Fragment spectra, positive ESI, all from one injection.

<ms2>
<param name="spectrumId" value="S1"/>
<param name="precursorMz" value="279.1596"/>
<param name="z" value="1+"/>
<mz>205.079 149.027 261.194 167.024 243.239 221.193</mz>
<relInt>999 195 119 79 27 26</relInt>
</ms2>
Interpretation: Ion formula C16H23O4+; adduct and structure open. This scan alone may not settle the call. Some main peaks are unassigned, so the spectrum may be mixed. Elutes at 11.0 min.

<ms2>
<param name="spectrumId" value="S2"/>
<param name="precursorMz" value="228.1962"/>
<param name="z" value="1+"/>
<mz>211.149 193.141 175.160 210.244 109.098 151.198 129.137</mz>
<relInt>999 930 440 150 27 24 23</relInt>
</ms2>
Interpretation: Ion formula C13H26NO2+; adduct and structure open. This scan alone may not settle the call. Some main peaks are unassigned, so the spectrum may be mixed. Elutes at 9.7 min.

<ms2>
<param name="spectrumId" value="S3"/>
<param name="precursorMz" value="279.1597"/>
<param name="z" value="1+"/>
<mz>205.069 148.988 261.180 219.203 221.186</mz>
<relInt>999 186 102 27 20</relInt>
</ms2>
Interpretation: Ion formula C16H23O4+; adduct and structure open. This scan alone may not settle the call. Some main peaks are unassigned, so the spectrum may be mixed. Elutes at 9.5 min.

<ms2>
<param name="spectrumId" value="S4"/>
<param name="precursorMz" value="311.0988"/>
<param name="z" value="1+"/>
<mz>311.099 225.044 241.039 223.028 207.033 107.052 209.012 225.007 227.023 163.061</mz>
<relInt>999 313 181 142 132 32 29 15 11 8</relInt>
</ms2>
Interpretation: Likely siloxane background ion. Estimated probability 0.95. Elutes at 8.3 min.

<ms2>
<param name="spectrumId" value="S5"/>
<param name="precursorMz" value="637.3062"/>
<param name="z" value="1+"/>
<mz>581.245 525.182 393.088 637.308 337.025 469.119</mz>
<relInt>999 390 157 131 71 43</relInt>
<ion>"C29H43O8P2+" "C25H35O8P2+" "C15H23O8P2+" "C33H51O8P2+ precursor" "C11H15O8P2+" "C21H27O8P2+"</ion>
</ms2>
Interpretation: Best ion formula, uncertain: C33H51O8P2+. This ion alone may not settle the call. Estimated probability 0.74. Elutes at 7.9 min.

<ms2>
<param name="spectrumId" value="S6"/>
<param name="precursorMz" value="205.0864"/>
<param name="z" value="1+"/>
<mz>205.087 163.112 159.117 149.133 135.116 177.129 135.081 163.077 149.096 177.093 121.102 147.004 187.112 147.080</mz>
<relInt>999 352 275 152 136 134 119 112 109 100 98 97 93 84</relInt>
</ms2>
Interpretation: Best ion formula, uncertain: C12H13O3+. This scan alone may not settle the call. Elutes at 9.8 min.

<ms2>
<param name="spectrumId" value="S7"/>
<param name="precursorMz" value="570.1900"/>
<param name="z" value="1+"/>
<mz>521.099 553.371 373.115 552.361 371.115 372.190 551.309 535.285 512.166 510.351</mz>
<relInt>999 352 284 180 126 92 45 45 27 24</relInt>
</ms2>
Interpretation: Best ion formula, uncertain: C28H32N3O8S+. This scan alone may not settle the call. Some main peaks are unassigned, so the spectrum may be mixed. Elutes at 11.1 min.

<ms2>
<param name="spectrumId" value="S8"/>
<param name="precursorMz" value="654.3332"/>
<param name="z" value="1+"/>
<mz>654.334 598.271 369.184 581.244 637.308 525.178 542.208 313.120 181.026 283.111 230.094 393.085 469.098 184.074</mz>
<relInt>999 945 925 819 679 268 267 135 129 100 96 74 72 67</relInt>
<ion>"C33H54NO8P2+ precursor" "C29H46NO8P2+" "C19H30O5P+" "C29H43O8P2+" "C33H51O8P2+" "" "C25H38NO8P2+" "C15H22O5P+" "C5H10O5P+" "C14H20O4P+" "C10H17NO3P+" "" "" "C5H15NO4P+"</ion>
</ms2>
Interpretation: Best ion formula, uncertain: C33H54NO8P2+. The call may need more than this one scan. Estimated probability 0.65. Elutes at 7.7 min.

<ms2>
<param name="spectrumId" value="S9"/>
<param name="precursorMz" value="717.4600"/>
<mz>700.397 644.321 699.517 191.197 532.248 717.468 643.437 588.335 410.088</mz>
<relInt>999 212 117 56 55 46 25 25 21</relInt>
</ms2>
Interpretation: Best ion formula, uncertain: C42H61N4O6+. This scan alone may not settle the call. Some main peaks are unassigned, so the spectrum may be mixed. Elutes at 10.7 min.

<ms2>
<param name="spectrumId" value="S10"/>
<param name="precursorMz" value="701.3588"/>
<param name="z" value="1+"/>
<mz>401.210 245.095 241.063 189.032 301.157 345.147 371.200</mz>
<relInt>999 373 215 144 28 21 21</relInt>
<ion>"C20H34O6P+" "C11H18O4P+" "C11H14O4P+" "C7H10O4P+" "" "" ""</ion>
</ms2>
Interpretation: Best ion formula, uncertain: C35H59O10P2+. Estimated probability 0.75. Elutes at 8.5 min.

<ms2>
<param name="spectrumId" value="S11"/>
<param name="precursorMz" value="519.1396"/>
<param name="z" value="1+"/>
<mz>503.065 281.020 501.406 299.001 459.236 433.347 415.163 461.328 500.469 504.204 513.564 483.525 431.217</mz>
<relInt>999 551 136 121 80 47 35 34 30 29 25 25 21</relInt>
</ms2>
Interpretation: Likely siloxane background ion. This scan alone may not settle the call. Estimated probability 0.93. Elutes at 11.1 min.

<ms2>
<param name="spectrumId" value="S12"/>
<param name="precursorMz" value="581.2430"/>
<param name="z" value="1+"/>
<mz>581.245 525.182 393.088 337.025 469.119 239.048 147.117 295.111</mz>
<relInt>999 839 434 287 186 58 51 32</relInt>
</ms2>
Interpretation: Neutral losses: C4H8 to 525.182. Small ions: 147.117 C11H15+. Candidate ion formulas, none certain: C23H42NaO15+, score 0.41; C29H43O8P2+, score 0.09. Elutes at 8.0 min.

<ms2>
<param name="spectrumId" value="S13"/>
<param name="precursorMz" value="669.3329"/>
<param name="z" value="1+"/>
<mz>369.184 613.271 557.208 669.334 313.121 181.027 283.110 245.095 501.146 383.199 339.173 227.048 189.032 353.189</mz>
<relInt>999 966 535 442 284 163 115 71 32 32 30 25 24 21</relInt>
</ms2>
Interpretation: Neutral losses: C4H8 to 613.271. Candidate ion formulas, none certain: C34H55O9P2+, score 0.31. Elutes at 8.2 min.

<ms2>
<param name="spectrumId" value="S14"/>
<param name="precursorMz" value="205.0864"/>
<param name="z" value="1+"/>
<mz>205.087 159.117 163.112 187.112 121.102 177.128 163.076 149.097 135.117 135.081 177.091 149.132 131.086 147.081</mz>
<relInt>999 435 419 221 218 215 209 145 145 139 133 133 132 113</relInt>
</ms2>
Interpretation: Best ion formula, uncertain: C12H13O3+. This scan alone may not settle the call. Elutes at 11.0 min.

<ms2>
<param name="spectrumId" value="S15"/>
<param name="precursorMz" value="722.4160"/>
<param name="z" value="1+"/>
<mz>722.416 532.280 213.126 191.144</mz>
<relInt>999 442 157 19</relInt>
<ion>"C42H57N3NaO6+ precursor" "C29H39N3NaO5+" "C13H18NaO+" "C13H19O+"</ion>
</ms2>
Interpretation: [M+Na]+ of C42H57N3O6; best candidate, uncertain: Antioxidant TH-1790, Cc1cc(C(C)(C)C)c(O)c(C)c1Cn1c(=O)n(Cc2c(C)cc(C(C)(C)C)c(O)c2C)c(=O)n(Cc2c(C)cc(C(C)(C)C)c(O)c2C)c1=O. Class: Benzene and substituted derivatives. Estimated probability 0.57. Elutes at 10.6 min.
Ranked candidates for C42H57N3O6 [M+Na]+: Antioxidant TH-1790, Cc1cc(C(C)(C)C)c(O)c(C)c1Cn1c(=O)n(Cc2c(C)cc(C(C)(C)C)c(O)c2C)c(=O)n(Cc2c(C)cc(C(C)(C)C)c(O)c2C)c1=O: 0.57; CCc1cc(Cn2c(=O)n(Cc3cc(CC)c(O)c(C(C)(C)C)c3)c(=O)n(Cc3cc(CC)c(O)c(C(C)(C)C)c3)c2=O)cc(C(C)(C)C)c1O: 0.04; CC(C)c1cc(Cn2c(=O)n(Cc3cc(C(C)C)c(O)c(C(C)C)c3)c(=O)n(Cc3cc(C(C)C)c(O)c(C(C)C)c3)c2=O)cc(C(C)C)c1O: 0.04; none of these: 0.35

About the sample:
Species: Homo sapiens
Mass spectrometer: LTQ Velos ETD
Sample metadata: method: lipidomics LC-MS/MS positive mode; clinical group: reference population (no known metabolic disease); material: cerebrospinal fluid
Study: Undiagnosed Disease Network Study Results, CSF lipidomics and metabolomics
